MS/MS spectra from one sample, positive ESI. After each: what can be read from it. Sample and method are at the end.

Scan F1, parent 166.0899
strong (>30%): 103.0555 [C8H7+ (CH5NO2 lost)] 120.0819 [C8H10N+ (CH2O2 lost)]
medium (5-30%): 77.0397 [C6H5+ (C3H7NO2 lost)] 79.0553 [C6H7+ (C3H5NO2 lost)] 91.0553 [C7H7+ (C2H5NO2 lost)] 95.0508 104.0590 105.0470
weak (<5%): 84.9610 93.0710 [C7H9+ (C2H3NO2 lost)]
Annotation: Tentatively Phenylalanine, NC(Cc1ccccc1)C(=O)O or a related isomer (C9H11NO2, [M+H]+). Estimated probability 0.54. It comes off at 1.0 min.
Candidates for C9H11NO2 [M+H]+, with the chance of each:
Phenylalanine, NC(Cc1ccccc1)C(=O)O 0.36
none of these 0.64

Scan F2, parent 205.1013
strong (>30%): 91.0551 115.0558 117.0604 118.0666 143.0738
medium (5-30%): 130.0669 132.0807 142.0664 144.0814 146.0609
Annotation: Ion C11H13N2O2+, likely [M+H]+ of C11H12N2O2; structure open. Much of the strong signal is not assigned to this ion. It comes off at 2.6 min.

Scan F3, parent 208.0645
strong (>30%): 116.0505 [C5H10NS+ (C2H4O4 lost)] 134.0593 144.0461 [C6H10NOS+ (CH2O2 + H2O lost)] 162.0563 [C6H12NO2S+ (CH2O2 lost)]
medium (5-30%): 84.9616 92.0500 [C6H6N+] 104.0498 [C7H6N+] 117.0563 123.0429 [C7H7O2+ (H7NO2S lost)] 148.0429 [C5H10NO2S+ (C2H4O2 lost)]
Annotation: Ion C7H14NO4S+, likely [M+H]+ of C7H13NO4S; structure open. Likely class: Carboxylic acids and derivatives. Estimated probability 0.82. It comes off at 3.0 min.

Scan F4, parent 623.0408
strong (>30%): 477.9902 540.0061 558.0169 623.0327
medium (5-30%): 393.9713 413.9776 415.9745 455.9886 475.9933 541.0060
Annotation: Likely inorganic or metal-containing ion. A better scan would help confirm this. Estimated probability 0.77. It comes off at 3.7 min.

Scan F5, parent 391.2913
strong (>30%): 107.0858 [C8H11+] 119.0865 [C9H11+] 133.1023 [C10H13+] 145.1029 147.1184 161.1335 [C12H17+] 175.1488 [C13H19+] 213.1638 [C16H21+] 247.1699 [C16H23O2+] 355.2637 [C24H35O2+ (2 H2O lost)]
Annotation: Ion C24H39O4+, likely [M+H]+ of C24H38O4; structure open. Estimated probability 0.79. It comes off at 5.1 min.
Candidates, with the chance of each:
CC(CCC(=O)O)C1CCC2C3CC(=O)C4CC(O)CCC4(C)C3CCC12C as [M+H]+ 0.16
3beta,7beta-Dihydroxychol-5-en-24-oic Acid, CC(CCC(=O)O)C1CCC2C3C(O)C=C4CC(O)CCC4(C)C3CCC12C as [M+H]+ 0.06
Muricholic acid, CC(CCC(=O)O)C1CCC2C3C(O)C(O)C4CC(O)CCC4(C)C3CCC12C as [M+H-H2O]+ 0.04
12alpha-hydroxy-3-oxo-5beta-cholan-24-oate, CC(CCC(=O)O)C1CCC2C3CCC4CC(=O)CCC4(C)C3CC(O)C12C as [M+H]+ 0.04
none of these 0.70

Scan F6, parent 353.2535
strong (>30%): 143.0860 [C11H11+] 145.1023 157.1020 [C12H13+] 169.1022 [C13H13+] 170.1084 183.1174 [C14H15+] 209.1339 210.1388 225.1647 [C17H21+] 235.1485 [C18H19+]
Annotation: Tentative composition C24H33O2+. Estimated probability 0.79. It comes off at 5.1 min.

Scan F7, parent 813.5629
strong (>30%): 353.2484 371.2587 [C24H35O3+] 389.2697 [C24H37O4+]
medium (5-30%): 245.1542 [C16H21O2+] 271.1702 [C18H23O2+] 335.2383 336.2424 354.2519 372.2629 390.2739
Annotation: Ion formula C48H77O10+; adduct and structure open. A better scan would help confirm this. Estimated probability 0.97. It comes off at 5.1 min.
Candidates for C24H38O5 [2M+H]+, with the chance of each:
3-alpha-7-beta-12-keto, CC(CCC(=O)O)C1CCC2C3C(O)CC4CC(O)CCC4(C)C3CC(=O)C12C 0.30
none of these 0.70

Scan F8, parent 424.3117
strong (>30%): 335.2385 [C24H31O+ (H11NO4 lost)] 353.2493 [C24H33O2+ (H9NO3 lost)] 371.2589 [C24H35O3+ (2 H2O + NH3 lost)]
medium (5-30%): 145.1024 235.1496 245.1552 271.1695 317.2273 [C17H33O5+] 354.2530 409.2064
Annotation: Tentatively 7-Ketodeoxycholic acid, CC(CCC(=O)O)C1CCC2C3C(=O)CC4CC(O)CCC4(C)C3CC(O)C12C (C24H38O5, [M+NH4]+). Likely class: Steroids and steroid derivatives. Estimated probability 0.63. It comes off at 5.2 min.
Candidates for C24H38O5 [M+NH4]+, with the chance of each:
7-Ketodeoxycholic acid, CC(CCC(=O)O)C1CCC2C3C(=O)CC4CC(O)CCC4(C)C3CC(O)C12C 0.63
none of these 0.37

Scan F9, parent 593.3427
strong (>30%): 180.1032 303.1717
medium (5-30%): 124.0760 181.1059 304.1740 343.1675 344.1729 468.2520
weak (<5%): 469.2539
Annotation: Tentative composition C33H45N4O6+. A better scan would help confirm this. It comes off at 5.7 min.

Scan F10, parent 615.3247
strong (>30%): 313.1537 325.1525
medium (5-30%): 146.0602 [C9H8NO+] 180.1032 202.0854 [C12H12NO2+] 314.1585 326.1590 367.1680 490.2323 491.2343
Annotation: Tentatively Urobilinogen, CCC1=C(C)C(Cc2[nH]c(Cc3[nH]c(CC4NC(=O)C(C)=C4CC)c(C)c3CCC(=O)O)c(CCC(=O)O)c2C)NC1=O (C33H44N4O6, [M+Na]+). Likely class: Tetrapyrroles and derivatives. A better scan would help confirm this. Estimated probability 0.69. It comes off at 5.7 min.
Candidates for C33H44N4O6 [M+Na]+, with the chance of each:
Urobilinogen, CCC1=C(C)C(Cc2[nH]c(Cc3[nH]c(CC4NC(=O)C(C)=C4CC)c(C)c3CCC(=O)O)c(CCC(=O)O)c2C)NC1=O 0.69
CCC1=C(C)C(Cc2[nH]c(Cc3[nH]c(CC4NC(=O)C(CC)=C4C)c(C)c3CCC(=O)O)c(CCC(=O)O)c2C)NC1=O 0.07
none of these 0.24

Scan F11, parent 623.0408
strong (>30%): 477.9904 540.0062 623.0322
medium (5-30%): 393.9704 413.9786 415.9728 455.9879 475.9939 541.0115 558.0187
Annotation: Likely inorganic or metal-containing ion. A better scan would help confirm this. Estimated probability 0.77. It comes off at 5.8 min.

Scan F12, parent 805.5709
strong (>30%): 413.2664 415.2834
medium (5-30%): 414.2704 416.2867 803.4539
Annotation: Tentative composition C48H78NaO8+. Another ion of the same compound would help confirm this. Estimated probability 0.51. It comes off at 5.9 min.

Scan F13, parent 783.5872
strong (>30%): 355.2653 [C24H35O2+] 357.2794 [C24H37O2+] 373.2752 [C24H37O3+]
medium (5-30%): 339.2701 [C24H35O+] 356.2670 358.2842 374.2779 375.2886 [C24H39O3+] 391.2845 [C24H39O4+] 392.2857
Annotation: Tentative composition C48H79O8+. Estimated probability 0.59. It comes off at 5.9 min.
Candidates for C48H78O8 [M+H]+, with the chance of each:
CC(CCC(=O)OC1CCC2(C)C(C1)CC(O)C1C2CC(O)C2(C)C(C(C)CCC(=O)O)CCC12)C1CCC2C3CCC4CC(O)CCC4(C)C3CC(O)C12C 0.29
CC(CCC(=O)O)C1CCC2C3C(O)CC4CC(OC(=O)CCC(C)C5CCC6C7C(O)CC8CC(O)CCC8(C)C7CC(O)C56C)CCC4(C)C3CCC12C 0.14
CC(CCC(=O)OC1CCC2(C)C(C1)CC(O)C1C2CC(O)C2(C)C(C(C)CCC(=O)O)CCC12)C1CCC2C3C(O)CC4CC(O)CCC4(C)C3CCC12C 0.04
none of these 0.53

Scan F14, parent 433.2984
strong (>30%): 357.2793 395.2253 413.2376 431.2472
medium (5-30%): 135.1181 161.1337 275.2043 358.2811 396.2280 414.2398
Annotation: Tentative composition C24H42NaO5+. Another ion of the same compound would help confirm this. Much of the strong signal is not assigned to this ion. It comes off at 6.3 min.

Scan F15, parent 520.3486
strong (>30%): 104.1081 [C5H14NO+] 184.0749 [C12H10NO+]
medium (5-30%): 86.0978 [C5H12N+] 125.0012 185.0777 520.3432 [C26H51NO7P+ precursor]
weak (<5%): 105.1136 258.1122 337.2776 502.3275
Annotation: Ion C26H51NO7P+, likely [M+H]+ of C26H50NO7P; structure open. Likely class: Glycerophospholipids. Estimated probability 0.98. It comes off at 6.5 min.

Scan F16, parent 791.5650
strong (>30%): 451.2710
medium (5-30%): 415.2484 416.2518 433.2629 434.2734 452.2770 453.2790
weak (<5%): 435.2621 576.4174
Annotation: Ion formula C48H80KO6+; adduct and structure open. Another ion of the same compound would help confirm this. Much of the strong signal is not assigned to this ion. It comes off at 7.3 min.

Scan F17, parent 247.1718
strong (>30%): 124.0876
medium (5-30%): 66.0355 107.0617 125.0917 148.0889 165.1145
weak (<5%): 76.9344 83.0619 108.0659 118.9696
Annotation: Tentative composition C16H23O2+. Estimated probability 0.54. It comes off at 9.6 min.

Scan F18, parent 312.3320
strong (>30%): 88.0765 [C4H10NO+] 102.0911 [C5H12NO+] 116.1075 [C6H14NO+]
medium (5-30%): 69.0709 [C5H9+] 79.0547 [C6H7+] 81.0719 83.0893 93.0692 [C7H9+] 95.0874 107.0859 [C8H11+]
Annotation: Ion C20H42NO+, likely [M+H]+ of C20H41NO; structure open. Estimated probability 0.74. It comes off at 9.9 min.
Candidates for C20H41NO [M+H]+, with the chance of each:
Icosanamide, CCCCCCCCCCCCCCCCCCCC(N)=O 0.17
none of these 0.83

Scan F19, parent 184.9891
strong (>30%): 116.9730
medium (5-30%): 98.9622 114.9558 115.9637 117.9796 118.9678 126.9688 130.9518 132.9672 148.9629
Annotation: Likely inorganic or metal-containing ion. Estimated probability 0.80. It comes off at 10.3 min.

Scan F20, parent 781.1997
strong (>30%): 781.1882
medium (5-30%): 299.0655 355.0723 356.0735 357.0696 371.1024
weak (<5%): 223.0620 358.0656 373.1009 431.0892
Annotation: Likely siloxane background ion. A better scan would help confirm this. Estimated probability 0.93. It comes off at 10.7 min.

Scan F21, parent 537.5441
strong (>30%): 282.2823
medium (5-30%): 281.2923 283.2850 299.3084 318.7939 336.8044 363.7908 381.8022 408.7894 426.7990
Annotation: Ion formula C34H69N2O2+; adduct and structure open. Much of the strong signal is not assigned to this ion. It comes off at 10.8 min.

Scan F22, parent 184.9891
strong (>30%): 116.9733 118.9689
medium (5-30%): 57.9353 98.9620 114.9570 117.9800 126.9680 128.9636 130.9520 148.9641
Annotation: Likely inorganic or metal-containing ion. Estimated probability 0.80. It comes off at 10.9 min.

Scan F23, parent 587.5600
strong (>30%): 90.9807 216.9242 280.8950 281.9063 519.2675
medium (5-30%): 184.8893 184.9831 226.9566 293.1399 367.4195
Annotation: Likely inorganic or metal-containing ion. A better scan would help confirm this. Estimated probability 0.78. It comes off at 11.5 min.

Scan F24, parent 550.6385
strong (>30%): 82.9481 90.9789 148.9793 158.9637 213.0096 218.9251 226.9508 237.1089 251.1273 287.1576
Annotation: Likely inorganic or metal-containing ion. A better scan would help confirm this. Estimated probability 0.78. It comes off at 12.3 min.

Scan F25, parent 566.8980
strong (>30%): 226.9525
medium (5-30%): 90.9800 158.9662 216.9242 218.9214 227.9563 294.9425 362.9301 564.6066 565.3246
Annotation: Likely inorganic or metal-containing ion. Estimated probability 0.80. It comes off at 12.3 min.

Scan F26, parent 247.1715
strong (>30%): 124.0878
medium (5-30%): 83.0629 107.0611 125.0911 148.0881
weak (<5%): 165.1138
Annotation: Tentative composition C16H23O2+. Estimated probability 0.54. It comes off at 12.7 min.

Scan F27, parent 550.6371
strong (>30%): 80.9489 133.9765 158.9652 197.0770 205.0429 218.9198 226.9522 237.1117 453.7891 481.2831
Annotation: Likely inorganic or metal-containing ion. A better scan would help confirm this. Estimated probability 0.76. It comes off at 12.8 min.

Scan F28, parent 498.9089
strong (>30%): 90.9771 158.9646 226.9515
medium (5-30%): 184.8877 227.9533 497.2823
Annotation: Likely inorganic or metal-containing ion. Estimated probability 0.80. It comes off at 13.1 min.

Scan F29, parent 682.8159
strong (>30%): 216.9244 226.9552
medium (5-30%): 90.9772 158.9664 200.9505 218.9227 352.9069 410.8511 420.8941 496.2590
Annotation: Likely inorganic or metal-containing ion. Estimated probability 0.80. It comes off at 13.1 min.

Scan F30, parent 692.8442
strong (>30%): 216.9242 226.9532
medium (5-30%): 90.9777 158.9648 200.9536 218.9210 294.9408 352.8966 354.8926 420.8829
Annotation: Likely inorganic or metal-containing ion. Estimated probability 0.80. It comes off at 13.1 min.

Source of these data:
Organism or sample type: Homo sapiens
MS platform: maXis
Preparation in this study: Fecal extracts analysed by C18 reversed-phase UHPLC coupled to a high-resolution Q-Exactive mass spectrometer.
Clinical group: Crohn's disease
Material: feces
Title: IBD Severity Part 2 Human Samples
